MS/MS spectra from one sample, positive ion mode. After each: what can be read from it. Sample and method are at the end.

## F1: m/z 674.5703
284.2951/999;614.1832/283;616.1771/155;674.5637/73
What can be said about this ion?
Tentative formulas, best first: C42H76NO5+ (40% of fragment height). Retention time: 225 s.

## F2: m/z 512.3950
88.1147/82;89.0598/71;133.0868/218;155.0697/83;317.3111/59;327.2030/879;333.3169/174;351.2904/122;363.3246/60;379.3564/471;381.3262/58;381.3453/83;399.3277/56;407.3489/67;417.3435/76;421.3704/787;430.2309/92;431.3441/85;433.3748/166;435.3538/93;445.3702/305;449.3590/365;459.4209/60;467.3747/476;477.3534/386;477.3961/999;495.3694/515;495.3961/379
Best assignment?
Neutral losses: NH3 to 495.3694, CH3NO to 467.3747. Small ions: 133.0868 C6H13O3+, 89.0598 C4H9O2+. Possible markers: 133.0868 (polyethylene glycol unit). Retention time: 229 s.

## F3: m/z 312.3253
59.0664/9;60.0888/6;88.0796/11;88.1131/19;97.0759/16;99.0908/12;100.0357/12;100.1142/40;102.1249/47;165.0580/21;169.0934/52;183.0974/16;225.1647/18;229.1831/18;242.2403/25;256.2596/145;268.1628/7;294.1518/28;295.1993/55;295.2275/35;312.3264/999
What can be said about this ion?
Small ions: 97.0759 C5H9N2+, 88.1131 C5H14N+. Retention time: 221 s.

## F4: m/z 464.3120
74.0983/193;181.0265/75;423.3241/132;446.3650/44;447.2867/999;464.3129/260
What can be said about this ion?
Neutral losses: NH3 to 447.2867. Tentative formulas, best first: C25H42N3O5+ (54% of fragment height); C23H47NO6P+ (50% of fragment height). Retention time: 220 s.

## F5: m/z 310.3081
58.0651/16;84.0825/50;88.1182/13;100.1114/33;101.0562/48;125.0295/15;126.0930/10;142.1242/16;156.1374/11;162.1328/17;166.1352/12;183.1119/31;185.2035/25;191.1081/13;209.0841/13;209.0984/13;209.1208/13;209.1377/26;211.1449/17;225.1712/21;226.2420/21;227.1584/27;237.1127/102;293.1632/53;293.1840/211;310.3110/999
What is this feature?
Small ions: 100.1114 C6H14N+, 58.0651 C3H8N+. Retention time: 229 s.

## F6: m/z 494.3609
100.1125/23 "C6H14N+";102.1290/76;103.1316/32;155.0119/10;322.3464/229 "C22H44N+ loss of C3H9O6P";340.3562/110 "C22H46NO+ loss of C3H7O5P";420.3224/38 "C22H47NO4P+ loss of C3H6O2";451.3228/18;476.3528/100 "C25H51NO5P+ loss of H2O";477.2952/18;494.3599/999 "C25H53NO6P+ (precursor)"
Best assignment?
A weak lead: LPE O-20:1, C25H52NO6P, [M+H]+. A better scan would help confirm this. (p = 0.56). Retention time: 227 s.

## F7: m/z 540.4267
59.0650/10;88.1133/13;100.1116/17 "C6H14N+";133.0873/11;191.1034/11;327.2015/22;340.3240/20;373.2751/9;379.3533/13;389.2715/10;421.3665/26 "C27H49O3+ loss of C4H9NO3";445.3642/40;449.3650/17 "C28H49O4+ loss of C3H9NO2";450.5010/8;467.3624/9;469.4030/9;477.3946/144 "C30H53O4+ loss of CH5NO2";487.4104/12;495.3798/12;495.4060/14 "C30H55O5+ loss of CH3NO";496.3055/18;505.3909/14 "C31H53O5+ loss of H2O + NH3";505.4283/24;505.4598/16;522.4230/13;523.3927/32;523.4311/30;540.4266/999 "C31H58NO6+ (precursor)"
Annotation?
Best ion formula, uncertain: C31H58NO6+. (p = 0.52). Retention time: 228 s.

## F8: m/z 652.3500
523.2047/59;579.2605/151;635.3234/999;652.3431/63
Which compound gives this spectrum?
Best ion formula, uncertain: C34H56NO7P2+. Retention time: 222 s.

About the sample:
Organism: Homo sapiens
Clinical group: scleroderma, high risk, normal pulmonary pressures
Treatment: peak exercise
Method: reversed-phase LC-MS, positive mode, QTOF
Material: plasma
Title: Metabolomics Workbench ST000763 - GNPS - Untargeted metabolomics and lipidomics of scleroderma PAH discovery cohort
